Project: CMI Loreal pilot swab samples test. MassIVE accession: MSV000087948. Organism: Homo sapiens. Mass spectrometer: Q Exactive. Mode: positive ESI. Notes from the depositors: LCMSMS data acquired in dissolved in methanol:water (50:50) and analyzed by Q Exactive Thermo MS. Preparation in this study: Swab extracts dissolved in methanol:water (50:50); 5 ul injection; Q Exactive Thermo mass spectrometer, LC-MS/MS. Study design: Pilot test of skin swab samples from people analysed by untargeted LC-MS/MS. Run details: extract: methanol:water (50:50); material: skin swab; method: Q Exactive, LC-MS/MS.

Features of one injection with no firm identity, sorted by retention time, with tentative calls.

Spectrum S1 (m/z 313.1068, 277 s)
Minor (<20%): [57.070	67.055 [C5H7+]	71.086	81.070 [C6H9+]	83.086	90.977	91.889	93.070 [C7H9+]	95.085 [C7H11+]	97.065	97.101	99.081	107.085	109.101	119.049 [C8H7O+]	121.101	123.081	123.117	125.060	125.096	127.112	135.117	141.091	147.044 [C9H7O2+]	147.117	150.063	151.112	155.107	167.071	183.102	195.102	277.215	279.233	290.323]
Major (>20%): [105.034 [C7H5O+]	149.060 [C9H9O2+]]
Result: Likely formula C18H16O5 ([M+H]+, ion C18H17O5+). Confidence 0.85.

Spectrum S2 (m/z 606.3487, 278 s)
Minor (<20%): [55.055 [C4H7+]	67.055 [C5H7+]	79.055 [C6H7+]	81.070 [C6H9+]	91.889	93.070 [C7H9+]	95.049 [C6H7O+]	107.086 [C8H11+]	111.081 [C7H11O+]	119.086 [C9H11+]	129.091 [C7H13O2+]	135.081 [C9H11O+]	139.076 [C8H11O2+]	143.086	143.107 [C8H15O2+]	153.091 [C9H13O2+]	157.086 [C8H13O3+]	171.102 [C9H15O3+]	171.117 [C13H15+]	175.097 [C8H15O4+]	228.132	229.159 [C16H21O+]	231.123 [C11H19O5+]	245.139 [C12H21O5+]	374.700	397.222 [C21H33O7+]	402.220	415.234 [C21H35O8+]]
Major (>20%): [83.086 [C6H11+]	97.101 [C7H13+]	125.096 [C8H13O+]	189.112 [C9H17O4+]	213.112 [C11H17O4+]	227.128 [C12H19O4+]	383.207 [C20H31O7+]	401.217 [C20H33O8+]]
Result: Tentative composition C29H52NO12+.

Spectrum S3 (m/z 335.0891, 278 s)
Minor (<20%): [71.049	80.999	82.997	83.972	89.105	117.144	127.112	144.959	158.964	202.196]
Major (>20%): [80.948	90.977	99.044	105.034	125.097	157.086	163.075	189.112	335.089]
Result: Composition C18H16NaO5+; not identified further. This ion alone may not settle the call.
